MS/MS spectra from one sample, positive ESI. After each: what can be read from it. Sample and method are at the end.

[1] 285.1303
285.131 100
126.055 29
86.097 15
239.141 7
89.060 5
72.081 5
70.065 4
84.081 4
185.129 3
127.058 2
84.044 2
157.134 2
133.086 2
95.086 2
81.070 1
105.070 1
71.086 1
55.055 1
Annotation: Low-mass fragments fit 95.086 C7H11+, 89.060 C4H9O2+, 84.081 C5H10N+, 84.044 C4H6NO+, 72.081 C4H10N+, 70.065 C4H8N+. RT 153 s.

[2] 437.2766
437.273 100 C20H38N4NaO5+ (precursor)
324.190 97 C14H27N3NaO4+
225.122 35 C9H18N2NaO3+
86.097 31 C5H12N+
72.081 19 C4H10N+
120.081 16 C8H10N+
70.066 15 C4H8N+
325.193 15
140.069 11 C5H11NNaO2+
278.185 9 C13H25N3NaO2+
84.045 9 C4H6NO+
149.023 6 C8H5O3+
110.071 5 C5H8N3+
116.071 5 C5H10NO2+
84.081 5 C5H10N+
166.086 5 C9H12NO2+
74.060 5 C3H8NO+
348.123 4
Annotation: Ion C20H38N4NaO5+, likely [M+Na]+ of C20H38N4O5; structure open. Estimated probability 0.74. RT 153 s.

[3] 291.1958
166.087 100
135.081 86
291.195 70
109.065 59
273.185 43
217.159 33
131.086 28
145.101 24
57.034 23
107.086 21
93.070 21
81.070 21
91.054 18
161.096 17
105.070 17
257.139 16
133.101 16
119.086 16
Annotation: Precursor loses H2O to 273.185. Low-mass fragments fit 145.101 C11H13+, 133.101 C10H13+, 131.086 C10H11+, 119.086 C9H11+, 107.086 C8H11+, 105.070 C8H9+, 93.070 C7H9+, 91.054 C7H7+, 81.070 C6H9+, 57.034 C3H5O+. RT 154 s.

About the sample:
Organism or sample type: Mus musculus
Instrument: Q Exactive
Material: feces
Method: C18 UHPLC, Q Exactive, positive mode
Strain: C57BL/6N
Data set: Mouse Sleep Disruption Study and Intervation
